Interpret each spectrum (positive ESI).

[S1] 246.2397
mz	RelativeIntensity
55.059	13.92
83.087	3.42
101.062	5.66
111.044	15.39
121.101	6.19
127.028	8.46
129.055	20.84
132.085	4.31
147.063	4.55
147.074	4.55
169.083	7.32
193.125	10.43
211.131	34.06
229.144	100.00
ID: No confident match or formula. Eluted at 1.5 min.

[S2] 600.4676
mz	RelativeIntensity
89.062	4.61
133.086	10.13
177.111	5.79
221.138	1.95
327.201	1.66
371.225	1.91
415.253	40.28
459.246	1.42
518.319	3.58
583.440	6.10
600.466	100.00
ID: Tentatively Polidocanol, CCCCCCCCCCCCOCCOCCOCCOCCOCCOCCOCCOCCOCCO or a related isomer (C30H62O10, [M+NH4]+). Confidence 0.66. Eluted at 1.5 min.
Peak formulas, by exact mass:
600.466 precursor
583.440 C30H63O10+ (loss of NH3)
415.253 C18H39O10+ (loss of C12H27N)
327.201 C14H31O8+
221.138 C10H21O5+
177.111 C8H17O4+
133.086 C6H13O3+
Possible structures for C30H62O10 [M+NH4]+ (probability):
Polidocanol, CCCCCCCCCCCCOCCOCCOCCOCCOCCOCCOCCOCCOCCO (0.66)
CCCCCCCCCCC(C)OCCOCCOCCOCCOCCOCCOCCOCCOCCO (in silico) (0.03)
not listed (0.31)

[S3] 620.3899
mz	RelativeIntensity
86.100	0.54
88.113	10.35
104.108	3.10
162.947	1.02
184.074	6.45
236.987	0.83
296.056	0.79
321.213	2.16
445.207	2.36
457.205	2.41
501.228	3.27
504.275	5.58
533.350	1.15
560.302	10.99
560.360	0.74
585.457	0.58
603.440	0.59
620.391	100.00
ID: Tentative composition C31H59NO9P+. Confidence 0.89. Eluted at 1.7 min.
Peak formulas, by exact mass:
620.391 precursor
504.275 C24H43NO8P+ (loss of C7H16O)
184.074 C5H15NO4P+
104.108 C5H14NO+
88.113 C5H14N+

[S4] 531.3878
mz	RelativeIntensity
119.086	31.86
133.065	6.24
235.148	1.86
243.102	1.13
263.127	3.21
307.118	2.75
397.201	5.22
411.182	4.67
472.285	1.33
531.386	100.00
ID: C27H56NaO8+; most likely C27H56O8 as [M+Na]+. No structure assigned. Another ion of the same compound would help confirm this. Confidence 0.83. Eluted at 2.0 min.
Peak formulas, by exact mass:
531.386 precursor
133.065 C9H9O+
119.086 C9H11+

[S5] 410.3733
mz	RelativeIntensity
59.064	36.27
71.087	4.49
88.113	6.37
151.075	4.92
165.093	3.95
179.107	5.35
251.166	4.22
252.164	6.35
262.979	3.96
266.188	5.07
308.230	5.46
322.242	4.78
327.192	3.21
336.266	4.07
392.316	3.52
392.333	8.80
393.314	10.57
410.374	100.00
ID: No confident match or formula. Eluted at 2.0 min.

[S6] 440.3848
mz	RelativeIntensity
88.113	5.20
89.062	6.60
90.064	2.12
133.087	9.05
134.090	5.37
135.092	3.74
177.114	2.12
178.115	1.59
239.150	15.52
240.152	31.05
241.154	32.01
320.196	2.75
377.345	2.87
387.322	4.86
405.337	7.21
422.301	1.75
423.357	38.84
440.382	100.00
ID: Low-mass fragments fit 135.092 C8H11N2+, 88.113 C5H14N+. Eluted at 2.0 min.

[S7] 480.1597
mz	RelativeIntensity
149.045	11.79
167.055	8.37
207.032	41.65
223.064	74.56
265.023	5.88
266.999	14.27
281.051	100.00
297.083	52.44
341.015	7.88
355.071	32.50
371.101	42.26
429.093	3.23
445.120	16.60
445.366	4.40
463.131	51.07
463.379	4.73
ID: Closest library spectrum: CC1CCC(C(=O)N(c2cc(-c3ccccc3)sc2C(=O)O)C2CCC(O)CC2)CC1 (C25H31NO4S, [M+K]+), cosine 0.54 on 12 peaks; too weak to name it. Eluted at 2.1 min.

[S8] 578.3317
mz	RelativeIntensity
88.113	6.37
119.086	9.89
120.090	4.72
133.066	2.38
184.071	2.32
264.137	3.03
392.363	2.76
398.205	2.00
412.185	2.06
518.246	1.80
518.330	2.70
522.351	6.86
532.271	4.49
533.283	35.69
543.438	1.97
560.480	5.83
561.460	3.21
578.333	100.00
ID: Low-mass fragments fit 119.086 C9H11+, 88.113 C5H14N+. Eluted at 2.2 min.

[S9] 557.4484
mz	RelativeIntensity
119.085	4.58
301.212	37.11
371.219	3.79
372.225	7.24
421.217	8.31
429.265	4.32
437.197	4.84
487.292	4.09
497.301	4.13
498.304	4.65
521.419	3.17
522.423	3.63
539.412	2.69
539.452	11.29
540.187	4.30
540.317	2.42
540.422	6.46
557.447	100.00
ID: Neutral losses: NH3 to 540.422. Low-mass fragments fit 119.085 C9H11+. Eluted at 2.3 min.

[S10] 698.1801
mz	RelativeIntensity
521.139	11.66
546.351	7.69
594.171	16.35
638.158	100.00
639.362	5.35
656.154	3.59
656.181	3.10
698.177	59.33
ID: Neutral losses: C2H4O2 to 638.158. Candidate ion formulas, none certain: C44H28NO8+ (70% of fragment height). Eluted at 2.3 min.

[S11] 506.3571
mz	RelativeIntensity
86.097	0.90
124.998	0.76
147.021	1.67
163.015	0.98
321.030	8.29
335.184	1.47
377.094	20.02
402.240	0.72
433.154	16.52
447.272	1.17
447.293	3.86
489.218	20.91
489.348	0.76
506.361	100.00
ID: Tentative composition C26H53NO6P+. Eluted at 2.4 min.

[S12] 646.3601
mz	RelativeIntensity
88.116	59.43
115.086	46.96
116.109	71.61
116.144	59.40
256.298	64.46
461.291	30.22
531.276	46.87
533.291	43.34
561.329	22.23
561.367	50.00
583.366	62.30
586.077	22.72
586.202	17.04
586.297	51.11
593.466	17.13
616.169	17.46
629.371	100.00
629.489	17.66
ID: Low-mass fragments fit 116.144 C7H18N+, 115.086 C5H11N2O+. Eluted at 2.8 min.

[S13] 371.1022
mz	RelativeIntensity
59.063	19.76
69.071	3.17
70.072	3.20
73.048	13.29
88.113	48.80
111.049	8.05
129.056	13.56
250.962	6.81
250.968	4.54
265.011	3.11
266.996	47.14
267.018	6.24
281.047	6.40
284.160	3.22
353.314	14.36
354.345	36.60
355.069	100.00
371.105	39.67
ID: Likely siloxane background ion. Confidence 0.95. Eluted at 2.9 min.

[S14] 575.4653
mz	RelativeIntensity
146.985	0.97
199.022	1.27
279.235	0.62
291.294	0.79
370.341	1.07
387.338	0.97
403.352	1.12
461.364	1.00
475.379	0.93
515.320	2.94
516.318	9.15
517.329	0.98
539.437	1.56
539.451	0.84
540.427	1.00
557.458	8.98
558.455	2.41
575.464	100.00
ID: Neutral losses: H2O to 557.458, H2O + NH3 to 540.427. Eluted at 3.1 min.

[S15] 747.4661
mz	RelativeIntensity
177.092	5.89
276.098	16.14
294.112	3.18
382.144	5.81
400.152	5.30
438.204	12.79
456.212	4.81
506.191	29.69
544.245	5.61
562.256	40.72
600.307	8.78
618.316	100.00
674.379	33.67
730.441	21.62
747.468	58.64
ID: Neutral losses: NH3 to 730.441. Candidate ion formulas, none certain: C43H63N4O7+ (94% of fragment height). Eluted at 3.4 min.

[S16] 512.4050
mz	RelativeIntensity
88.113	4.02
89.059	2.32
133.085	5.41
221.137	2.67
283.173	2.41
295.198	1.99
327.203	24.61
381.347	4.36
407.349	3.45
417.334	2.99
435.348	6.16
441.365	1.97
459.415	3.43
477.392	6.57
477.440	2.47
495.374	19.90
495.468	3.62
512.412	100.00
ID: Low-mass fragments fit 89.059 C4H9O2+, 88.113 C5H14N+. Eluted at 4.0 min.

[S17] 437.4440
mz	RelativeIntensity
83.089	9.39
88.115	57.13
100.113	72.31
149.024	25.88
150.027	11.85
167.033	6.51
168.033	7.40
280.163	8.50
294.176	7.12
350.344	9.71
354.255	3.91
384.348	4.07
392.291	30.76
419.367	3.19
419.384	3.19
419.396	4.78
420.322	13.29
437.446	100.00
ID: C28H57N2O+; most likely C28H56N2O as [M+H]+. No structure assigned. Eluted at 4.5 min.

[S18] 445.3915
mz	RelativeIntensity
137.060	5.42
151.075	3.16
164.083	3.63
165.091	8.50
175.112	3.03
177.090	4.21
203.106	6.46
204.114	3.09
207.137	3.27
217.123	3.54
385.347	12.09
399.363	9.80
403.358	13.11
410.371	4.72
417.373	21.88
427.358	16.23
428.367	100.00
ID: Neutral losses: NH3 to 428.367. Candidate ion formulas, none certain: C27H49N4O+ (83% of fragment height). Eluted at 4.9 min.

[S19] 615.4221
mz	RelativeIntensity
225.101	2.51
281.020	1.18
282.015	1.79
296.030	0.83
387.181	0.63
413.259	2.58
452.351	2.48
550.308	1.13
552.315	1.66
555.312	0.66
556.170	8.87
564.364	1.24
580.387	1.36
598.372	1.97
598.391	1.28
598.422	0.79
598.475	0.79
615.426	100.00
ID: The ion is C35H60NaO7+. Another ion of the same compound would help confirm this. Eluted at 5.0 min.

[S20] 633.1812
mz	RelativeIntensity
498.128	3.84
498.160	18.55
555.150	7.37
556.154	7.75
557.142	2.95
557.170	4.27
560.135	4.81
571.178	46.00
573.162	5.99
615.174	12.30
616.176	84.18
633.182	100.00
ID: Neutral losses: H2O to 615.174. Eluted at 5.0 min.

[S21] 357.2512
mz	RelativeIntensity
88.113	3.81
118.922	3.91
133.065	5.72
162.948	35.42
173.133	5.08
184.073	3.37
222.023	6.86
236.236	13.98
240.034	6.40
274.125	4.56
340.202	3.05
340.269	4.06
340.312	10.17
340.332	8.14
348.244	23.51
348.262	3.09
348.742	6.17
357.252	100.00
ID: Low-mass fragments fit 173.133 C13H17+, 88.113 C5H14N+. Eluted at 5.0 min.

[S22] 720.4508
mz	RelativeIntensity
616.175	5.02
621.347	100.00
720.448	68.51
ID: Candidate ion formulas, none certain: C40H66NO8S+ (86% of fragment height). Eluted at 5.3 min.

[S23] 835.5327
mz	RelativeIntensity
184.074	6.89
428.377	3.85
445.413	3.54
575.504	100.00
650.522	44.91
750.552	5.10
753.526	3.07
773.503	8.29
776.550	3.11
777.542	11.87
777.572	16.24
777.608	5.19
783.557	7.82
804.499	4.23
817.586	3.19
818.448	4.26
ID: C43H80O13P+; most likely C43H79O13P as [M+H]+. No structure assigned. Confidence 0.76. Eluted at 5.4 min.
Peak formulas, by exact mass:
575.504 C37H67O4+

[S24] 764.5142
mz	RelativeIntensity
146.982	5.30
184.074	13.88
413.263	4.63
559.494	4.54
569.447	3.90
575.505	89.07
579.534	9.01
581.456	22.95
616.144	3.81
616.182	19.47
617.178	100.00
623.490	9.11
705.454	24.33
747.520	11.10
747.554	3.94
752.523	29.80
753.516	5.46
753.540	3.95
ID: Tentative composition C41H76NNaO8P+. This scan alone may not settle the call. Confidence 0.77. Eluted at 5.5 min.
Peak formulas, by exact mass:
747.520 C41H75NNaO7P+•
146.982 C2H5NaO4P+

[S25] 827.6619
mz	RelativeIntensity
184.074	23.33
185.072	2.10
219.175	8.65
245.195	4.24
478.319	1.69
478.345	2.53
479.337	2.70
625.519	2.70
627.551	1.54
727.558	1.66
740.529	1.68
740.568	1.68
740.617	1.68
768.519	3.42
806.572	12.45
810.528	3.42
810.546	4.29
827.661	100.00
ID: Tentative composition C47H92N2O7P+. Eluted at 6.0 min.
Peak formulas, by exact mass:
827.661 precursor
627.551 C38H76O4P+
219.175 C15H23O+
184.074 C5H15NO4P+

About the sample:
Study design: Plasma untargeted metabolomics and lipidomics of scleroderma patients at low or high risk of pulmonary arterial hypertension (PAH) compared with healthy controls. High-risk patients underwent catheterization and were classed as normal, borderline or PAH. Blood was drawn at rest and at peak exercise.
Run type: pooled QC
Method: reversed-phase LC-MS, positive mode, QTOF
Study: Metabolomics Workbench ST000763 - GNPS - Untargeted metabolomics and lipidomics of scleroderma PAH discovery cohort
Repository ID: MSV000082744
